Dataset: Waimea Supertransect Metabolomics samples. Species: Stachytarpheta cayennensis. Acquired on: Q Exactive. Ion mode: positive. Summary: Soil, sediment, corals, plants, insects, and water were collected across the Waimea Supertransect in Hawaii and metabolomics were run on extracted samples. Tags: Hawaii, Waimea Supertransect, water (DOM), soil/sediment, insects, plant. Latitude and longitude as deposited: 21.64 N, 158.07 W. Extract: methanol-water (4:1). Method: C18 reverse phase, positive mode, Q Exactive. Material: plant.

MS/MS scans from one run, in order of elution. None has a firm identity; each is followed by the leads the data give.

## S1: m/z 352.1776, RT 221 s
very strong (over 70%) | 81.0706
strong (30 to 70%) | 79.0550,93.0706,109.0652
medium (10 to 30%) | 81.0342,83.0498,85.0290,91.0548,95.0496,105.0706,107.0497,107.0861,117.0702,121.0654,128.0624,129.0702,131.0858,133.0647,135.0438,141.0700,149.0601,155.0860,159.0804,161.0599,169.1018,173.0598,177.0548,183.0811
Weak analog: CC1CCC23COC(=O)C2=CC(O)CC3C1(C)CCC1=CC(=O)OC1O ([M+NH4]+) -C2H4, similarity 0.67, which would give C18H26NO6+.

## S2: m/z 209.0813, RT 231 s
very strong (over 70%) | 115.0394 [C5H7O3+ (C6H6O lost)],177.0549 [C10H9O3+ (CH4O lost)]
strong (30 to 70%) | 84.9604
medium (10 to 30%) | 87.0447 [C4H7O2+ (C7H6O2 lost)],149.0599 [C9H9O2+ (C2H4O2 lost)]
weak (up to 10%) | 85.9637,93.0705,95.0495,102.9710,103.0548,117.9599,121.0288 [C7H5O2+ (C4H8O2 lost)],121.0652 [C8H9O+ (C3H4O3 lost)],125.9866,126.9903,143.9977,163.1123,209.0807 [precursor]
Ion C11H13O4+, likely [M+H]+ of C11H12O4; structure open.

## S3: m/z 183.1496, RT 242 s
very strong (over 70%) | 100.0762 [C5H10NO+ (C5H9N lost)],113.9641,156.1385 [C9H18NO+ (HCN lost)]
medium (10 to 30%) | 131.9746,141.9589,159.9697,183.1491 [precursor]
weak (up to 10%) | 83.0501 [C5H7O+ (C5H12N2 lost)],84.0815,85.0653 [C5H9O+ (C5H10N2 lost)],90.9485,97.9695,118.9679,141.9835,154.9910,155.0862
Ion C10H19N2O+, likely [M+H]+ of C10H18N2O; structure open.

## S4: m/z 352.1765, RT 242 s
very strong (over 70%) | 81.0342 [C5H5O+]
strong (30 to 70%) | 79.0550 [C6H7+],81.0706 [C6H9+],83.0498 [C5H7O+],91.0548 [C7H7+],109.0653 [C7H9O+]
medium (10 to 30%) | 85.0291 [C4H5O2+],93.0705 [C7H9+],95.0499 [C6H7O+],97.0654 [C6H9O+],99.0810 [C6H11O+],105.0706 [C8H9+],107.0497 [C7H7O+],107.0861 [C8H11+],111.0446 [C6H7O2+],115.0547 [C9H7+],117.0702 [C9H9+],123.0445 [C7H7O2+],127.0756 [C7H11O2+],128.0626 [C10H8+•],129.0700 [C10H9+],131.0496 [C9H7O+],133.0651 [C9H9O+],135.0443 [C8H7O2+],141.0701 [C11H9+],145.0653 [C10H9O+],149.0603 [C9H9O2+]
weak (up to 10%) | 161.0600 [C10H9O2+ (C8H17NO4 lost)]
Ion C18H26NO6+, likely [M+NH4]+ of C18H22O6; structure open.

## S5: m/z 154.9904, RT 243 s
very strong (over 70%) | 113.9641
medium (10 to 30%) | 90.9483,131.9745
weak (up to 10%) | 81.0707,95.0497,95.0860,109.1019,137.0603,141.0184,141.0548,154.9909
Reads as iron adduct ion (FeC4H7N2O+).

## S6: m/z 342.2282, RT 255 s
very strong (over 70%) | 85.0291 [C4H5O2+],149.0599 [C9H9O2+ (C9H23NO3 lost)]
strong (30 to 70%) | 81.0705 [C6H9+],121.0651 [C8H9O+],137.0600 [C8H9O2+]
medium (10 to 30%) | 79.0550 [C6H7+],91.0547 [C7H7+],93.0706 [C7H9+],95.0498 [C6H7O+],95.0860 [C7H11+],105.0704 [C8H9+],107.0495 [C7H7O+],107.0860 [C8H11+],109.0653 [C7H9O+],117.0701 [C9H9+],119.0859 [C9H11+],121.1014 [C9H13+],131.0859 [C10H11+],133.0650 [C9H9O+],145.1014 [C11H13+ (C7H19NO5 lost)],151.0756 [C9H11O2+ (C9H21NO3 lost)],155.0858 [C12H11+ (C6H21NO5 lost)],163.1484 [C12H19+ (C6H13NO5 lost)],201.1640 [C15H21+ (C3H11NO5 lost)],243.1743,261.1849,283.1911 [C16H27O4+ (C2H5NO lost)],289.1787
Ion C18H32NO5+, likely [M+NH4]+ of C18H28O5; structure open.

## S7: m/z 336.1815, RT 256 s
very strong (over 70%) | 91.0548 [C7H7+],117.0702 [C9H9+],129.0702 [C10H9+],141.0700 [C11H9+ (C7H17NO5 lost)]
strong (30 to 70%) | 79.0550 [C6H7+],81.0705 [C6H9+],95.0498 [C6H7O+],97.0289 [C5H5O2+],97.0654 [C6H9O+],105.0704 [C8H9+],107.0497 [C7H7O+],109.0652 [C7H9O+],115.0546 [C9H7+],115.0758 [C6H11O2+],128.0624 [C10H8+•],131.0494 [C9H7O+],131.0857 [C10H11+],133.0650 [C9H9O+],143.0856 [C11H11+ (C7H15NO5 lost)],145.0649 [C10H9O+ (C8H17NO4 lost)],153.0701 [C12H9+ (C6H17NO5 lost)],155.0855 [C12H11+ (C6H15NO5 lost)],157.0651 [C11H9O+ (C7H17NO4 lost)],159.0805 [C11H11O+ (C7H15NO4 lost)],165.0700 [C13H9+ (C5H17NO5 lost)],167.0856 [C13H11+ (C5H15NO5 lost)],171.0808 [C12H11O+ (C6H15NO4 lost)],173.0602 [C11H9O2+ (C7H17NO3 lost)]
Ion C18H26NO5+, likely [M+NH4]+ of C18H22O5; structure open.

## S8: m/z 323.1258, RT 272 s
very strong (over 70%) | 323.1250 [precursor]
strong (30 to 70%) | 199.0365
medium (10 to 30%) | 146.0703,200.0451 [C10H9NaO3+•]
weak (up to 10%) | 81.0704 [C6H9+],90.9769,91.0546 [C7H7+],93.0700 [C7H9+],95.0858 [C7H11+],111.0807 [C7H11O+],135.0806 [C9H11O+ (C9H9NaO3 lost)],144.1228,275.1364,309.7398
Ion C18H20NaO4+, likely [M+Na]+ of C18H20O4; structure open.

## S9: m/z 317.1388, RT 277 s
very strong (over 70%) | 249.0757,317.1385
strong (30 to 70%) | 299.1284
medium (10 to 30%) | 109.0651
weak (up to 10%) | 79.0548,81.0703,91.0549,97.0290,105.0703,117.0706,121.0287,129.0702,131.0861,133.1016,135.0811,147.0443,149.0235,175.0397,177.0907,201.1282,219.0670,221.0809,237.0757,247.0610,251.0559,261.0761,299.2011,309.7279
The ion is C18H21O5+.

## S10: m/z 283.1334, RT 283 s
very strong (over 70%) | 283.1331 [precursor]
medium (10 to 30%) | 119.0494 [C8H7O+ (C10H12O2 lost)],129.0699 [C10H9+ (C8H10O3 lost)],141.0696 [C11H9+ (C7H10O3 lost)],155.0853 [C12H11+ (C6H8O3 lost)],165.0705 [C13H9+ (C5H10O3 lost)],167.0854 [C13H11+ (C5H8O3 lost)],181.1007,185.0959,195.1171 [C15H15+ (C3H4O3 lost)],201.0916 [C13H13O2+ (C5H6O lost)],223.1119 [C16H15O+ (C2H4O2 lost)],237.1270,241.1223,255.1380 [C17H19O2+ (CO lost)],265.1233 [C18H17O2+ (H2O lost)]
weak (up to 10%) | 91.0548 [C7H7+ (C11H12O3 lost)],93.0704 [C7H9+ (C11H10O3 lost)],117.0703 [C9H9+ (C9H10O3 lost)],128.0622 [C10H8+•],131.0857 [C10H11+ (C8H8O3 lost)],143.0859 [C11H11+ (C7H8O3 lost)],145.0653 [C10H9O+ (C8H10O2 lost)],153.0707 [C12H9+ (C6H10O3 lost)],157.1015 [C12H13+ (C6H6O3 lost)],159.0806 [C11H11O+ (C7H8O2 lost)],166.0779 [C13H10+•],195.0809 [C14H11O+ (C4H8O2 lost)]
The ion is C18H19O3+.

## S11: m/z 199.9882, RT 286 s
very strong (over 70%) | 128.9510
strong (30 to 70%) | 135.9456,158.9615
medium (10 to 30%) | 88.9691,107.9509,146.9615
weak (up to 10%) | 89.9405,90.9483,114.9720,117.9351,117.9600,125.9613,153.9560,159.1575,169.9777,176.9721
Reads as inorganic or metal-containing ion.

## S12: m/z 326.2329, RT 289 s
very strong (over 70%) | 149.0599 [C9H9O2+ (C9H23NO2 lost)]
medium (10 to 30%) | 79.0549 [C6H7+],91.0548 [C7H7+],93.0705 [C7H9+],105.0704 [C8H9+],117.0703 [C9H9+],119.0859 [C9H11+],121.0652 [C8H9O+],129.0702 [C10H9+ (C8H23NO4 lost)],131.0858 [C10H11+ (C8H21NO4 lost)],133.0650 [C9H9O+ (C9H23NO3 lost)],143.0858 [C11H11+ (C7H21NO4 lost)],147.0805 [C10H11O+ (C8H21NO3 lost)],157.1014 [C12H13+ (C6H19NO4 lost)],171.1172 [C13H15+ (C5H17NO4 lost)],185.0963,203.1069,213.1640 [C16H21+ (C2H11NO4 lost)],273.1852 [C18H25O2+ (2 H2O + NH3 lost)]
weak (up to 10%) | 81.0706 [C6H9+],151.0755 [C9H11O2+ (C9H21NO2 lost)],161.0598 [C10H9O2+ (C8H23NO2 lost)],161.0963 [C11H13O+ (C7H19NO3 lost)],173.0963 [C12H13O+ (C6H19NO3 lost)],175.0757 [C11H11O2+ (C7H21NO2 lost)],189.0911,245.1907 [C17H25O+ (CH7NO3 lost)],255.1747 [C18H23O+ (H9NO3 lost)]
Ion C18H32NO4+, likely [M+NH4]+ of C18H28O4; structure open.

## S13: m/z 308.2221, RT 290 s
very strong (over 70%) | 149.0599 [C9H9O2+ (C9H21NO lost)]
strong (30 to 70%) | 213.1646 [C16H21+ (C2H9NO3 lost)]
medium (10 to 30%) | 91.0550 [C7H7+],93.0704 [C7H9+],105.0704 [C8H9+],117.0699 [C9H9+ (C9H21NO3 lost)],119.0861 [C9H11+ (C9H19NO3 lost)],121.0650 [C8H9O+ (C10H21NO2 lost)],129.0702 [C10H9+ (C8H21NO3 lost)],131.0860 [C10H11+ (C8H19NO3 lost)],133.0655 [C9H9O+ (C9H21NO2 lost)],143.0859 [C11H11+ (C7H19NO3 lost)],157.1015 [C12H13+ (C6H17NO3 lost)],171.1173,175.0764,185.0967,189.0912,203.1072,220.9068,245.1907 [C17H25O+ (CH5NO2 lost)],273.1849
weak (up to 10%) | 79.0550 [C6H7+],81.0706 [C6H9+],101.0240 [C4H5O3+],109.1016 [C8H13+ (C10H17NO3 lost)],147.0808 [C10H11O+ (C8H19NO2 lost)],173.0967,255.1741
Tentative composition C18H30NO3+. Another ion of the same compound would help confirm this.

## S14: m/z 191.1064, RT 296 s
very strong (over 70%) | 159.0443
strong (30 to 70%) | 131.0859 [C10H11+ (C2H4O2 lost)],145.1014 [C11H13+ (CH2O2 lost)],191.1073 [precursor]
medium (10 to 30%) | 79.0549 [C6H7+ (C6H8O2 lost)],91.0547 [C7H7+ (C5H8O2 lost)],107.0863 [C8H11+ (C4H4O2 lost)],119.0862 [C9H11+ (C3H4O2 lost)],121.1016 [C9H13+ (C3H2O2 lost)],131.0496 [C9H7O+ (C3H8O lost)],173.0966 [C12H13O+ (H2O lost)]
weak (up to 10%) | 81.0707 [C6H9+ (C6H6O2 lost)],93.0709 [C7H9+ (C5H6O2 lost)],95.0496 [C6H7O+ (C6H8O lost)],103.0542 [C8H7+ (C4H8O2 lost)],105.9636,108.9045,113.9643,117.0702 [C9H9+ (C3H6O2 lost)],123.0921,129.0702 [C10H9+ (C2H6O2 lost)],140.0304,145.0652 [C10H9O+ (C2H6O lost)],149.0602 [C9H9O2+ (C3H6 lost)],149.0965 [C10H13O+ (C2H2O lost)],149.9312,163.1126,173.1308
The ion is C12H15O2+.

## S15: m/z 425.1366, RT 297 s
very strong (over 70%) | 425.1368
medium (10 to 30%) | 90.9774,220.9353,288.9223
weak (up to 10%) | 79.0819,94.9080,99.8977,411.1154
Tentative composition C22H26KO6+. Another ion of the same compound would help confirm this.
